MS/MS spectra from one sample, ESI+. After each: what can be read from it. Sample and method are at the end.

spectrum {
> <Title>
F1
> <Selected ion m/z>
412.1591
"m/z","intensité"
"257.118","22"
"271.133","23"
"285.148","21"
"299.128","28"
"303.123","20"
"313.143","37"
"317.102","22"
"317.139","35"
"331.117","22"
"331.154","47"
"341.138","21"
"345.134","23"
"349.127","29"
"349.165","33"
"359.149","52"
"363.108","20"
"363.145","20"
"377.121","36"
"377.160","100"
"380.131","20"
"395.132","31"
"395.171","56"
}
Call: Likely formula C19H22O9 ([M+NH4]+, ion C19H26NO9+). RT 5.3 min.

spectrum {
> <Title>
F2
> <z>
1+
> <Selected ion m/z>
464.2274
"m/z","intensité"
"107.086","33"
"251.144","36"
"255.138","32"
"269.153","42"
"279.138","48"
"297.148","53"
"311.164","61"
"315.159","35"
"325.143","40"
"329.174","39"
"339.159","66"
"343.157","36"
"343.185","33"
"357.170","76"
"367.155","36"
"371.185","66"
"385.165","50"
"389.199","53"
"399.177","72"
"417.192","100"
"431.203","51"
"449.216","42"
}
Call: Best ion formula, uncertain: C24H34NO8+. RT 9.6 min.
Assigned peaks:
m/z 417.192 C23H29O7+ (loss of CH5NO)
m/z 385.165 C22H25O6+ (loss of C2H9NO2)
m/z 367.155 C22H23O5+ (loss of C2H11NO3)
m/z 357.170 C21H25O5+
m/z 343.157 C23H21NO2+•
m/z 315.159 C19H23O4+
m/z 311.164 C20H23O3+
m/z 255.138 C17H19O2+
m/z 251.144 C18H19O+
m/z 107.086 C8H11+

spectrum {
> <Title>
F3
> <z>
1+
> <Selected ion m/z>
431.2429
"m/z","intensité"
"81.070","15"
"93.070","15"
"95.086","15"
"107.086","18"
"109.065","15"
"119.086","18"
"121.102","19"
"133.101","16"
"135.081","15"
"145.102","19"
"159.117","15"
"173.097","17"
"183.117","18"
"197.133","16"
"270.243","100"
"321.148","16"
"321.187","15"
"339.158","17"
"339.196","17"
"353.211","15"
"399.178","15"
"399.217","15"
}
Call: Best ion formula, uncertain: C25H35O6+. RT 10.2 min.
Assigned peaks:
m/z 399.217 C24H31O5+ (loss of CH4O)
m/z 339.196 C22H27O3+ (loss of C3H8O3)
m/z 321.187 C22H25O2+
m/z 197.133 C15H17+
m/z 183.117 C14H15+
m/z 173.097 C12H13O+
m/z 159.117 C12H15+
m/z 145.102 C11H13+
m/z 135.081 C9H11O+
m/z 133.101 C10H13+
m/z 121.102 C9H13+
m/z 119.086 C9H11+
m/z 109.065 C7H9O+
m/z 107.086 C8H11+
m/z 95.086 C7H11+
m/z 93.070 C7H9+
m/z 81.070 C6H9+

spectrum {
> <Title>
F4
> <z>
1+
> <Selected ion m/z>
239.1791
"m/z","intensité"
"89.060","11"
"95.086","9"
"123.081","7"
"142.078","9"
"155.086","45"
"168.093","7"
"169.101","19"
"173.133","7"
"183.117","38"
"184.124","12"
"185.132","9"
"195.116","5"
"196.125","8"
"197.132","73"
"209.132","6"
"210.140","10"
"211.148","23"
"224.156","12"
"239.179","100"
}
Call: Best ion formula, uncertain: C18H23+. RT 11.2 min.
Assigned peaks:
m/z 239.179 precursor
m/z 211.148 C16H19+ (loss of C2H4)
m/z 210.140 C16H18+•
m/z 197.132 C15H17+ (loss of C3H6)
m/z 196.125 C15H16+•
m/z 185.132 C14H17+ (loss of C4H6)
m/z 184.124 C14H16+•
m/z 183.117 C14H15+ (loss of C4H8)
m/z 173.133 C13H17+ (loss of C5H6)
m/z 169.101 C13H13+ (loss of C5H10)
m/z 155.086 C12H11+ (loss of C6H12)
m/z 142.078 C11H10+•
m/z 95.086 C7H11+

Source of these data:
Source given for the study: environmental samples
Mass spectrometer: Q Exactive
Preparation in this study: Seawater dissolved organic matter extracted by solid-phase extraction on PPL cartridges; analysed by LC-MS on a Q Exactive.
Material: seawater dissolved organic matter
Setting: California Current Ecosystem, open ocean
Extract: solid-phase extraction, PPL cartridge
Title: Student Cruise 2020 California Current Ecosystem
Keywords: DOM, Ocean, CCE
